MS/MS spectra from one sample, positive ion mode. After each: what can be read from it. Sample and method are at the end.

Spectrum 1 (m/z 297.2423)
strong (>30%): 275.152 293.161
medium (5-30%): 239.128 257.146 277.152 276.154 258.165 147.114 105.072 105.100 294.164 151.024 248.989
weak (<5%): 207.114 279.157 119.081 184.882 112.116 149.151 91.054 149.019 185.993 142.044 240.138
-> Best ion formula, uncertain: C18H33O3+. A better scan would help confirm this. Much of the strong signal is not assigned to this ion. RT 7.0 min.

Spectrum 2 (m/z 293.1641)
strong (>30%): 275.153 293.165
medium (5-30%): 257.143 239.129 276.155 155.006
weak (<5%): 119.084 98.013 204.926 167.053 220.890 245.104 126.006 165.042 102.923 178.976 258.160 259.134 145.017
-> Mass differences fit H2O to 275.153, 2 H2O to 257.143. Candidate ion formulas, none certain: C11H25N4O3S+ (score 0.42, explains 53%). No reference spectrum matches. RT 7.1 min.

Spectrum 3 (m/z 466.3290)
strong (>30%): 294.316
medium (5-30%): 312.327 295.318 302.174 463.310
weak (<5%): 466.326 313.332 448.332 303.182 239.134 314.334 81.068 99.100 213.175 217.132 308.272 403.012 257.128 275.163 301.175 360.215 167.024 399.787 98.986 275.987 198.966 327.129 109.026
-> A weak lead: LPE O-18:1, C23H48NO6P, [M+H]+. A better scan would help confirm this. Estimated probability 0.60. RT 7.3 min.

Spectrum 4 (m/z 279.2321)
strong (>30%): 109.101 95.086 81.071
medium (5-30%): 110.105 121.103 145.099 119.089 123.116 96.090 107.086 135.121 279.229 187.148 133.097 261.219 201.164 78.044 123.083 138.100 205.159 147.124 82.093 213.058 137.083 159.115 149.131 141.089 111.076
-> The ion is C18H31O2+. RT 7.7 min.

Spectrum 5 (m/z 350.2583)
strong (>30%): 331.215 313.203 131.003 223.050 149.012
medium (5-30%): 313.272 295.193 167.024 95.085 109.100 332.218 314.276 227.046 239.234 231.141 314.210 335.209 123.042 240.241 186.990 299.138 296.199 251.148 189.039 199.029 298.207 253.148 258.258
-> Fragments with one fitting formula: 109.100 C8H13+, 95.085 C7H11+. Formula: undetermined. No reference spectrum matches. RT 8.0 min.

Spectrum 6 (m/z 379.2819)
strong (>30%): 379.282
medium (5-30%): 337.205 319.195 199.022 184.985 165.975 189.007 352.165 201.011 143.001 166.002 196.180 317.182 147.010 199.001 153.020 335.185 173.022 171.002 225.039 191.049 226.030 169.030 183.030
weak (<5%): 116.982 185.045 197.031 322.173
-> The ion is C21H40NaO4+. This ion alone may not settle the call. RT 8.1 min.

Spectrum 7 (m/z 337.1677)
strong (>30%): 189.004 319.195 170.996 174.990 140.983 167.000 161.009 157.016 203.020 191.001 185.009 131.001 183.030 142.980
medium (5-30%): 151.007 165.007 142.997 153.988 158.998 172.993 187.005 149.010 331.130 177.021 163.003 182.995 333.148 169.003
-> Reads as metal adduct ion. Estimated probability 0.71. RT 8.2 min.

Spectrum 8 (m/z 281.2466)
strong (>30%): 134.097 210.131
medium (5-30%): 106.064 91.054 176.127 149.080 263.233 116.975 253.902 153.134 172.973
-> Formula: undetermined. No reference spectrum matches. RT 8.3 min.

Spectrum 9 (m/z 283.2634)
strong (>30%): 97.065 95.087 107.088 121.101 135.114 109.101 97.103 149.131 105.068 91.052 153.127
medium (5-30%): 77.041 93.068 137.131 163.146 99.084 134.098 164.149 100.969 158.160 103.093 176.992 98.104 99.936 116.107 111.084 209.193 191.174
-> The ion is C18H35O2+. Much of the strong signal is not assigned to this ion. RT 8.5 min.

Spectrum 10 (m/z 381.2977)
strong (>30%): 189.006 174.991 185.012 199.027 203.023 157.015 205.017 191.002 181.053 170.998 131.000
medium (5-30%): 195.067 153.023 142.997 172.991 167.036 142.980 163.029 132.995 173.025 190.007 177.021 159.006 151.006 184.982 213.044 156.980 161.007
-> Fragments with one fitting formula: 142.997 C5H3O5+. Formula: undetermined. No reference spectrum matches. RT 8.5 min.

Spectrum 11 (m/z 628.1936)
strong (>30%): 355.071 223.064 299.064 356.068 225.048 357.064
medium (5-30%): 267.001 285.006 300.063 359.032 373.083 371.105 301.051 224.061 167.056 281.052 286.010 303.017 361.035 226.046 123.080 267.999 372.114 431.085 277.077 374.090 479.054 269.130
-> Reads as siloxane background ion. Estimated probability 0.95. RT 9.0 min.

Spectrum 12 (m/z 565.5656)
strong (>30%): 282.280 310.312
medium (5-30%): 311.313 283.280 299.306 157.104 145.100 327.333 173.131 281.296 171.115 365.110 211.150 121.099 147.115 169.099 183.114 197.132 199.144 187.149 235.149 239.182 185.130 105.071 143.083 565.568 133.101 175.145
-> Assigned ions: 310.312 C20H40NO+, 299.306 C18H39N2O+, 282.280 C18H36NO+, 281.296 C18H37N2+, 199.144 C10H19N2O2+, 145.100 C11H13+. Best ion formula, uncertain: C36H73N2O2+. Estimated probability 0.59. RT 9.2 min.
Possible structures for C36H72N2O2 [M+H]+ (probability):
  N-[2-(hexadecanoylamino)ethyl]octadecanamide, CCCCCCCCCCCCCCCCCC(=O)NCCNC(=O)CCCCCCCCCCCCCCC, p=0.34
  N-[4-(hexadecanoylamino)butyl]hexadecanamide, CCCCCCCCCCCCCCCC(=O)NCCCCNC(=O)CCCCCCCCCCCCCCC, p=0.03
  something else, p=0.63

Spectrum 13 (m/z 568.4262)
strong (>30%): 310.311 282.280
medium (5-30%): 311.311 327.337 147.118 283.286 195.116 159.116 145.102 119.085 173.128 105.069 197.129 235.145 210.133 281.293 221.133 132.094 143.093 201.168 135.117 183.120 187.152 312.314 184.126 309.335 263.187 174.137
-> Fragments with one fitting formula: 147.118 C11H15+, 135.117 C10H15+, 119.085 C9H11+. Formula: undetermined. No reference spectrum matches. RT 9.2 min.

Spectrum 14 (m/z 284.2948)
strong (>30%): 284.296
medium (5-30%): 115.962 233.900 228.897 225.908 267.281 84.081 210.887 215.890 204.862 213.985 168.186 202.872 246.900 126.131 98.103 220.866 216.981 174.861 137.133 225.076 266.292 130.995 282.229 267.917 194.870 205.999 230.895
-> Main product ions: 137.133 C10H17+, 84.081 C5H10N+. Best ion formula, uncertain: C18H38NO+. Much of the strong signal is not assigned to this ion. RT 9.3 min.

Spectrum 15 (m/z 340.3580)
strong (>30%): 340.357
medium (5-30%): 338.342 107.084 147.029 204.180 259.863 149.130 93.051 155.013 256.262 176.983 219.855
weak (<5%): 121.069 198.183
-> Best ion formula, uncertain: C22H46NO+. A better scan would help confirm this. RT 9.5 min.

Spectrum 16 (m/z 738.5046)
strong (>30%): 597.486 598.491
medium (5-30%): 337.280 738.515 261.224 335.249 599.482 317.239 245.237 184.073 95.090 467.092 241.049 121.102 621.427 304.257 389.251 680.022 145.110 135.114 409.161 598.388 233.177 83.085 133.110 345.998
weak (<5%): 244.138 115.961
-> Mass differences fit C2H8NO4P to 597.486. The ion is C41H73NO8P+. RT 9.6 min.

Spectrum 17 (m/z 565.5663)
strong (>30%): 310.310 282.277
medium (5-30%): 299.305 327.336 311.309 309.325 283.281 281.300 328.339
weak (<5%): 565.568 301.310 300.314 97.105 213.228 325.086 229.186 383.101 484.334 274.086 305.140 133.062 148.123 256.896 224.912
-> [M+H]+ of C36H72N2O2; probably N-[2-(hexadecanoylamino)ethyl]octadecanamide, CCCCCCCCCCCCCCCCCC(=O)NCCNC(=O)CCCCCCCCCCCCCCC or a near isomer. Likely class: Fatty Acyls. A better scan would help confirm this. Estimated probability 0.74. RT 9.7 min.
Possible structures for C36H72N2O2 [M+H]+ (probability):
  N-[2-(hexadecanoylamino)ethyl]octadecanamide, CCCCCCCCCCCCCCCCCC(=O)NCCNC(=O)CCCCCCCCCCCCCCC, p=0.74
  something else, p=0.26

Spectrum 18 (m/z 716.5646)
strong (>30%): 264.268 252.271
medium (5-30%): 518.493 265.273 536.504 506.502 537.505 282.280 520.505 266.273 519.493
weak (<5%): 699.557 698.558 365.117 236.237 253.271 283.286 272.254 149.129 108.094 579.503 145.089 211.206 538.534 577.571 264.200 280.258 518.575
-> Mass differences fit C6H12O6 to 536.504. A weak lead: HexCer 34:1;O3, C40H77NO9, [M+H]+. Estimated probability 0.69. RT 9.7 min.

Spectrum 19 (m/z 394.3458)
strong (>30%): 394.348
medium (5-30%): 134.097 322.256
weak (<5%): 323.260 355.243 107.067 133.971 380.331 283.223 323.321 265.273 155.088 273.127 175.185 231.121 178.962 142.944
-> [M+H]+ of C28H43N; probably DODPA, CC(C)(C)CC(C)(C)c1ccc(Nc2ccc(C(C)(C)CC(C)(C)C)cc2)cc1 or a near isomer. Likely class: Benzene and substituted derivatives. A better scan would help confirm this. Estimated probability 0.76. RT 9.9 min.
Possible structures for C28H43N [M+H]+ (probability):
  DODPA, CC(C)(C)CC(C)(C)c1ccc(Nc2ccc(C(C)(C)CC(C)(C)C)cc2)cc1, p=0.43
  CCCCCC(C)(C)c1ccc(Nc2ccc(C(C)(C)CCCCC)cc2)cc1, p=0.12
  CCC(C)(C)C(C)(C)c1ccc(Nc2ccc(C(C)(C)C(C)(C)CC)cc2)cc1, p=0.04
  CCCC(C)C(C)(C)c1ccc(Nc2ccc(C(C)(C)C(C)CCC)cc2)cc1, p=0.03
  something else, p=0.38

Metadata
Species: Homo sapiens
Acquired on: maXis
Method: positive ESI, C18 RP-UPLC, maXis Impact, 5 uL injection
Material: breast milk
Extract: methanol-water (4:1)
Clinical group: healthy
